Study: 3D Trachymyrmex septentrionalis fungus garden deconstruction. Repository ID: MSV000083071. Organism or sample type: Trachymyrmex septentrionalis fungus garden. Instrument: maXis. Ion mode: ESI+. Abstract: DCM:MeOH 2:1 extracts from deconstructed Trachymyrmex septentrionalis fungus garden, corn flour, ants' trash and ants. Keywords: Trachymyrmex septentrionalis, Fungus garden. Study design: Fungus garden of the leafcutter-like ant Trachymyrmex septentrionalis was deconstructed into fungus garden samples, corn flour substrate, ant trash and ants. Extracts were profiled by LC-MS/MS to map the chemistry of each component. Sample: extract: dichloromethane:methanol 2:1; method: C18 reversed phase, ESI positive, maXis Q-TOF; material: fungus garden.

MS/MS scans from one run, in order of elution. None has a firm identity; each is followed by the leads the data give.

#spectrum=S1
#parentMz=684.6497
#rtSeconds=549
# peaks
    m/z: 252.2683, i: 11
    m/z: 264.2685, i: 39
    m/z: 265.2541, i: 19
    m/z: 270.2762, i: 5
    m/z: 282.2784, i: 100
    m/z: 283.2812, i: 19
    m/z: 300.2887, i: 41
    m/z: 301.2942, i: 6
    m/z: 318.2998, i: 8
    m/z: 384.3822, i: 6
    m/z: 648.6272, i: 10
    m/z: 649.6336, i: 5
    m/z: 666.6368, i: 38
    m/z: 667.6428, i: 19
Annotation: A weak lead: Cer 42:0;O4, C42H85NO5, [M+H]+.
Peak formulas, by exact mass: m/z 252.2683 C17H34N+; m/z 264.2685 C18H34N+; m/z 265.2541 C18H33O+; m/z 282.2784 C18H36NO+; m/z 300.2887 C18H38NO2+; m/z 318.2998 C18H40NO3+; m/z 648.6272 C42H82NO3+

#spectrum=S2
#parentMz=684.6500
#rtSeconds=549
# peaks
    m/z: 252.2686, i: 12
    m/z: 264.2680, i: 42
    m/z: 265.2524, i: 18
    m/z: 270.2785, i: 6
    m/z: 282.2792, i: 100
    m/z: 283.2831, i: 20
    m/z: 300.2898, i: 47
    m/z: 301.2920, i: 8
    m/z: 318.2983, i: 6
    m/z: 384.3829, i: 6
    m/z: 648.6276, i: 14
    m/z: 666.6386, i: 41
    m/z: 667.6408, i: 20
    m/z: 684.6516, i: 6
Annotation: A weak lead: Cer 42:0;O4, C42H85NO5, [M+H]+.
Peak formulas, by exact mass: m/z 252.2686 C17H34N+; m/z 264.2680 C18H34N+; m/z 265.2524 C18H33O+; m/z 270.2785 C17H36NO+; m/z 282.2792 C18H36NO+; m/z 300.2898 C18H38NO2+; m/z 384.3829 C24H50NO2+; m/z 648.6276 C42H82NO3+; m/z 666.6386 C42H84NO4+; m/z 684.6516 C42H86NO5+ precursor

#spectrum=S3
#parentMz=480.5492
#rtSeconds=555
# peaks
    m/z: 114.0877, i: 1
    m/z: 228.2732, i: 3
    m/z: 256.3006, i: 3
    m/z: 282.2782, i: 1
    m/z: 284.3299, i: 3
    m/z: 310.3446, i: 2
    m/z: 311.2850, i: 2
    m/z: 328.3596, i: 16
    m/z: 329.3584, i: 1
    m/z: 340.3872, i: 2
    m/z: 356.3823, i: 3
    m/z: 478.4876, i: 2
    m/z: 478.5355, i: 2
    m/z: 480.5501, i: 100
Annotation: Best ion formula, uncertain: C33H70N+.

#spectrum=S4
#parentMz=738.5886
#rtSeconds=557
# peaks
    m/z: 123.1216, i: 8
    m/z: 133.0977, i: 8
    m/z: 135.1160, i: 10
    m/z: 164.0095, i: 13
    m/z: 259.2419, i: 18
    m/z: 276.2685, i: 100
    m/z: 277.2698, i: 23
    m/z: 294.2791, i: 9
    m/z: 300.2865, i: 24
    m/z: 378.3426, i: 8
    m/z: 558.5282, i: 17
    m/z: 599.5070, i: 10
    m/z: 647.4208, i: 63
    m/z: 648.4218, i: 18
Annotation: Probably HexCer 37:3;O2, C43H79NO8, as [M+H]+.

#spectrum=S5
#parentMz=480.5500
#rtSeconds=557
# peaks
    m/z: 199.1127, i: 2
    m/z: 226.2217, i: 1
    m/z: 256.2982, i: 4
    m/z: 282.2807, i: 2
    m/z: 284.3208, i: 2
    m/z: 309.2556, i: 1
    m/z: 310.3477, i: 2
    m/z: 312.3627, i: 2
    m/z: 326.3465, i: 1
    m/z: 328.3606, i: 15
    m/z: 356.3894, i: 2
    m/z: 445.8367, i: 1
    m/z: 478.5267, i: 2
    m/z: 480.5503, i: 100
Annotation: Best ion formula, uncertain: C33H70N+.

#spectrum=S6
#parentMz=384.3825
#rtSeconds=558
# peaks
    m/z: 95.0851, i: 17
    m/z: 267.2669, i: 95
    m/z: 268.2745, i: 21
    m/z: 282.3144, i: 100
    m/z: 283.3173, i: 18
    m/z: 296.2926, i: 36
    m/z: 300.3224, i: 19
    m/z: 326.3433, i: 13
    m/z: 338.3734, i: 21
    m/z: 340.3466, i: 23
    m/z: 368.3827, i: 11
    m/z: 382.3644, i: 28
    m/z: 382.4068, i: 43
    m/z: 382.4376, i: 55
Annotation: Best ion formula, uncertain: C24H50NO2+. This scan alone may not settle the call.

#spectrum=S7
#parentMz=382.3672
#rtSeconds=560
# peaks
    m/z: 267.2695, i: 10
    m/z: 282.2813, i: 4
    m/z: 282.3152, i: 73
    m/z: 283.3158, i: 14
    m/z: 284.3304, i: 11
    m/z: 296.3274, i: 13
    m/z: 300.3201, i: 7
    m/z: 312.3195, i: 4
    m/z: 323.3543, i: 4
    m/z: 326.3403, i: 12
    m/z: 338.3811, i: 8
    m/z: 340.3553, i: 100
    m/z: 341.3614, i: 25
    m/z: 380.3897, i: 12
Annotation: Composition C24H48NO2+; not identified further. This scan alone may not settle the call.

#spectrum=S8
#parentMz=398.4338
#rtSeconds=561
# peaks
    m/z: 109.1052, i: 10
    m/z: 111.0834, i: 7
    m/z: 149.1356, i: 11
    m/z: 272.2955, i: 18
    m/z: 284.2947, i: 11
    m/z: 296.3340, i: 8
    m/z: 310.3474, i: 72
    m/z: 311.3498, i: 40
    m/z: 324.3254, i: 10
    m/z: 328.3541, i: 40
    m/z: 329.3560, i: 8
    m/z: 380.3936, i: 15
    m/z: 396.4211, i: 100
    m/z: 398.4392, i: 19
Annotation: Best ion formula, uncertain: C26H56NO+. This scan alone may not settle the call.

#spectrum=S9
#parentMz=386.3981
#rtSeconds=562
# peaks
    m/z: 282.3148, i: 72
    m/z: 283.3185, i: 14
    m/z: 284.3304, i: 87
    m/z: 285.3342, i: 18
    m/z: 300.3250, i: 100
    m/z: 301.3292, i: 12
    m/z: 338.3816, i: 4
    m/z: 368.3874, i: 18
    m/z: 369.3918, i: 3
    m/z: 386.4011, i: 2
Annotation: Best ion formula, uncertain: C24H52NO2+. Another ion of the same compound would help confirm this.

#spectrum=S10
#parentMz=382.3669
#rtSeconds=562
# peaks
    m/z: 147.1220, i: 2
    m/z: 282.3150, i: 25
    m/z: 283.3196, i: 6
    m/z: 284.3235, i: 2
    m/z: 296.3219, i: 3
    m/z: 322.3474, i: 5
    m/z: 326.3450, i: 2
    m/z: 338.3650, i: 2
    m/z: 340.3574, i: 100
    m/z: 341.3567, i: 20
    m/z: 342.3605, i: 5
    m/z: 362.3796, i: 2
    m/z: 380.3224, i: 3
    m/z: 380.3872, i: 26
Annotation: Composition C24H48NO2+; not identified further. This scan alone may not settle the call.
Peak formulas, by exact mass: m/z 282.3150 C19H40N+; m/z 322.3474 C22H44N+; m/z 340.3574 C22H46NO+

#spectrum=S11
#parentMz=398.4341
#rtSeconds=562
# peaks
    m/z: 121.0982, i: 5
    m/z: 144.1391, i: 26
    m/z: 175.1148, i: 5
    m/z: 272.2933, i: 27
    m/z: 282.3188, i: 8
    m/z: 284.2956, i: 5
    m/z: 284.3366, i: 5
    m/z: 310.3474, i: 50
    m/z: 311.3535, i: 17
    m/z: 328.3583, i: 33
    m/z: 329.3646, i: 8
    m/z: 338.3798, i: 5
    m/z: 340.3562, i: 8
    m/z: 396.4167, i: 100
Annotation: Composition C26H56NO+; not identified further. This scan alone may not settle the call.

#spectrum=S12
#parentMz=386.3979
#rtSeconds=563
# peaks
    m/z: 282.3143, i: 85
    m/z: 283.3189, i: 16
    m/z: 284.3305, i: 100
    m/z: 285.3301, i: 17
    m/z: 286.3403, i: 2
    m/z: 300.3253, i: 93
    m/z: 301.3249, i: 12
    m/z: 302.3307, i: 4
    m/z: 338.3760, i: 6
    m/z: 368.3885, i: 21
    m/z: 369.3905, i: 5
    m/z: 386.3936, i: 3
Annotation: Ion C24H52NO2+, likely [M+H]+ of C24H51NO2; structure open.
Peak formulas, by exact mass: m/z 284.3305 C19H42N+; m/z 300.3253 C19H42NO+; m/z 368.3885 C24H50NO+

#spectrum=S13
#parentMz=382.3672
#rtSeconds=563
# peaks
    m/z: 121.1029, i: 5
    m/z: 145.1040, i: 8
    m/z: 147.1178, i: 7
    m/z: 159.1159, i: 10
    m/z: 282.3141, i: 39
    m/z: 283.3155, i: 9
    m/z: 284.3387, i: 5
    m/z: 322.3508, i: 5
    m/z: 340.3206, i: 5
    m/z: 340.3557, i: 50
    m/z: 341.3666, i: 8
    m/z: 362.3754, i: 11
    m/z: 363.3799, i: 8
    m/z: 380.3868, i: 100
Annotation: Best ion formula, uncertain: C24H48NO2+. This scan alone may not settle the call.

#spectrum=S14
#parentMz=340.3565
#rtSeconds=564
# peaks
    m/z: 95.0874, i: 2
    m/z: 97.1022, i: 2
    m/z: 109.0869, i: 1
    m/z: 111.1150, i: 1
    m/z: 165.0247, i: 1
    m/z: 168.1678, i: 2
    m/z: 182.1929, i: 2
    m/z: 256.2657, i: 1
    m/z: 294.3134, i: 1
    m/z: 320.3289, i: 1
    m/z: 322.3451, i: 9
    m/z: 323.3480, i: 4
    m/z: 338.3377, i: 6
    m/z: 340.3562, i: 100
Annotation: Composition C22H46NO+; not identified further. This scan alone may not settle the call.

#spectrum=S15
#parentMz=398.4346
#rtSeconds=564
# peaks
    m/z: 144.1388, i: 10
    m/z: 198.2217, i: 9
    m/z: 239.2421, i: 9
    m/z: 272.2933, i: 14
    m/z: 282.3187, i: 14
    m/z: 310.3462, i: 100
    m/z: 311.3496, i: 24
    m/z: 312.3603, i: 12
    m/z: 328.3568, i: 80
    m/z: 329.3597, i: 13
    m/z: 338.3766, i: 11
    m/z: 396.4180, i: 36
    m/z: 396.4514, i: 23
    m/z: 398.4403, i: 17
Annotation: Best ion formula, uncertain: C26H56NO+. This scan alone may not settle the call.
Peak formulas, by exact mass: m/z 144.1388 C8H18NO+; m/z 198.2217 C13H28N+; m/z 310.3462 C21H44N+; m/z 328.3568 C21H46NO+; m/z 398.4403 C26H56NO+ precursor
